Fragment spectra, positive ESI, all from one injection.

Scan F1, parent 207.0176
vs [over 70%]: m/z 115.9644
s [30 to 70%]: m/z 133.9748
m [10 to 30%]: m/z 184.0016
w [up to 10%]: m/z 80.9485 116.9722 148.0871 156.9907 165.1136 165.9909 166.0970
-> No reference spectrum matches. Formula: undetermined. Retention time: 503 s.

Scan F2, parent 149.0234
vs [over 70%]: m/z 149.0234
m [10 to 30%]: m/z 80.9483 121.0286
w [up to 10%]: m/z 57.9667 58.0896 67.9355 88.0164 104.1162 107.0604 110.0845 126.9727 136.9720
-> Ion formula probably C8H5O3+. Retention time: 512 s.

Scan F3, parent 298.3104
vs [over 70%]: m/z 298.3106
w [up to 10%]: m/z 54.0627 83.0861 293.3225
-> Ion formula C19H40NO+; adduct and structure open. Retention time: 516 s.

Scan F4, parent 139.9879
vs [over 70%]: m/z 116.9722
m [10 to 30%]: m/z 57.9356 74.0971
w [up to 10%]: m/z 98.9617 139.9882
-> Reads as inorganic or metal-containing ion. A better scan would help confirm this. Estimated probability 0.78. Retention time: 516 s.

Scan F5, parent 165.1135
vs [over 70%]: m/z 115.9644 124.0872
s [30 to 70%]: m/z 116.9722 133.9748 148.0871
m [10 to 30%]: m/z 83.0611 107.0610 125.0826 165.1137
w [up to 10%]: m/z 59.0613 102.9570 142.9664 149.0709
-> Ion formula probably C8H13N4+. Estimated probability 0.88. Retention time: 516 s.
Fragment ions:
- 59.0613: C2H7N2+
- 83.0611: C4H7N2+ loss of C4H6N2
- 107.0610: C6H7N2+ loss of C2H6N2
- 124.0872: C6H10N3+ loss of C2H3N
- 125.0826: C5H9N4+ loss of C3H4
- 148.0871: C8H10N3+ loss of NH3
- 165.1137: C8H13N4+ precursor

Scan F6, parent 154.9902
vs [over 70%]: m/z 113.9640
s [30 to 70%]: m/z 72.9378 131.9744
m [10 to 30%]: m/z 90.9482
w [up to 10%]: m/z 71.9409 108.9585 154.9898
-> Reads as inorganic or metal-containing ion. Estimated probability 0.80. Retention time: 519 s.

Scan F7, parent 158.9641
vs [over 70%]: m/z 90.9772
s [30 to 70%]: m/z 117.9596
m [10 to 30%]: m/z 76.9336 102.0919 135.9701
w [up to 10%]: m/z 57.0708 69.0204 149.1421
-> Reads as inorganic or metal-containing ion. Estimated probability 0.80. Retention time: 519 s.

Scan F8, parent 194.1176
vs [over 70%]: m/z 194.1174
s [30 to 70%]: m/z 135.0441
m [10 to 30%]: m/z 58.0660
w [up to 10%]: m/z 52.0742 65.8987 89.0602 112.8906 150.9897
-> Ion formula probably C11H16NO2+. Estimated probability 0.66. Retention time: 521 s.
Chance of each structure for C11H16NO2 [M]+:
- 47% (3-carboxyphenyl)methyl-trimethylazanium, C[N+](C)(C)Cc1cccc(C(=O)O)c1
- 5% (4-carboxyphenyl)methyl-trimethylazanium, C[N+](C)(C)Cc1ccc(C(=O)O)cc1
- 48% not listed
Fragment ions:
- 58.0660: C3H8N+
- 135.0441: C8H7O2+ loss of C3H9N
- 194.1174: C11H16NO2+ precursor

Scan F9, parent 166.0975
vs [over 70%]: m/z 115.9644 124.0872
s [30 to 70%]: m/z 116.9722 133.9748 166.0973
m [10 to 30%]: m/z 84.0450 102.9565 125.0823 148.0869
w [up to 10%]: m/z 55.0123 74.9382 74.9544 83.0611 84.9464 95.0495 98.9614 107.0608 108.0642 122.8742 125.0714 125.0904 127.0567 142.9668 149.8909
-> Ion formula C8H12N3O+; adduct and structure open. A better scan would help confirm this. Retention time: 522 s.

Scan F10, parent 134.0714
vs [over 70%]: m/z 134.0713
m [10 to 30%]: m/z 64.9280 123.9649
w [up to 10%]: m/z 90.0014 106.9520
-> Ion formula C7H8N3+; adduct and structure open. A better scan would help confirm this. Retention time: 530 s.

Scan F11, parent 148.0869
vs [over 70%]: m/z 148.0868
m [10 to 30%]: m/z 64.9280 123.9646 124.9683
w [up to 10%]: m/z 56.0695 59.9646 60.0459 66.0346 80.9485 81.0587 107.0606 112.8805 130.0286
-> Ion formula probably C8H10N3+. Retention time: 532 s.

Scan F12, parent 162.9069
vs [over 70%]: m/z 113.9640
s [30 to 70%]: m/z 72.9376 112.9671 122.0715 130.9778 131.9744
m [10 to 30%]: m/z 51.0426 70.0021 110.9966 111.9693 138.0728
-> Reads as inorganic or metal-containing ion. Estimated probability 0.80. Retention time: 532 s.

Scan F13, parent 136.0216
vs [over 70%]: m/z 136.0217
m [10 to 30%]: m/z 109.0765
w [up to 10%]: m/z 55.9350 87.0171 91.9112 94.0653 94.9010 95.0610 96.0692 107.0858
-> Ion formula probably C7H6NS+. Retention time: 536 s.

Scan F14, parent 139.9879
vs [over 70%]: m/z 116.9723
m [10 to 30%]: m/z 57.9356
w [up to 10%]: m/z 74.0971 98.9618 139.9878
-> Probably not a sample metabolite as such: nickel adduct ion, NiC4H6N2+. Estimated probability 0.60. Retention time: 546 s.

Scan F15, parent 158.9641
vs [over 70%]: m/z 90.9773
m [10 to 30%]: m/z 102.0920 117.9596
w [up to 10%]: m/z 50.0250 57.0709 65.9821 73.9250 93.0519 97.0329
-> Reads as inorganic or metal-containing ion. Estimated probability 0.80. Retention time: 549 s.

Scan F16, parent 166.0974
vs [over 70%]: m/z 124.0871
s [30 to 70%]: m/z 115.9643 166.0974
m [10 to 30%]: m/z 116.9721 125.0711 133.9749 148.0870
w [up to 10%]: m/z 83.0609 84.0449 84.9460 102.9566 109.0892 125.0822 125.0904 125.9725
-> C8H12N3O+; most likely C8H11N3O as [M+H]+. No structure assigned. A better scan would help confirm this. Estimated probability 0.88. Retention time: 552 s.
Fragment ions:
- 83.0609: C4H7N2+ loss of C4H5NO
- 84.0449: C4H6NO+ loss of C4H6N2
- 124.0871: C6H10N3+ loss of C2H2O
- 125.0711: C6H9N2O+ loss of C2H3N
- 148.0870: C8H10N3+ loss of H2O
- 166.0974: C8H12N3O+ precursor

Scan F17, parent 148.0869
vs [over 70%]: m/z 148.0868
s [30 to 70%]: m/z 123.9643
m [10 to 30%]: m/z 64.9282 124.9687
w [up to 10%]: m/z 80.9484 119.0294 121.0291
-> Ion formula probably C8H10N3+. Retention time: 562 s.

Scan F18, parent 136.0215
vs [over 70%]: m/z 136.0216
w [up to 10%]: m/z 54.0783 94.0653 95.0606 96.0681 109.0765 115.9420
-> Ion formula probably C7H6NS+. A better scan would help confirm this. Retention time: 566 s.

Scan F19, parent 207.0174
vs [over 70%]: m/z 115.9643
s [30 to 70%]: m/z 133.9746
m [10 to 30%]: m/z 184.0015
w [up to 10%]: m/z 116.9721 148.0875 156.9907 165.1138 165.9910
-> Reads as inorganic or metal-containing ion. A better scan would help confirm this. Estimated probability 0.78. Retention time: 575 s.

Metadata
Organism or sample type: Rattus norvegicus
Mass spectrometer: Q Exactive
Sample metadata: sleep: ad libitum; extract: methanol-water methanol-water (4:1); time: time point 4; treatment: prebiotic diet (GOS and polydextrose); material: blood plasma; latitude and longitude as deposited: 42.06 N, 87.67 W; strain: Sprague Dawley; method: C18 reverse phase, positive mode, Q Exactive
Study: ONR Primary - Stool and Plasma
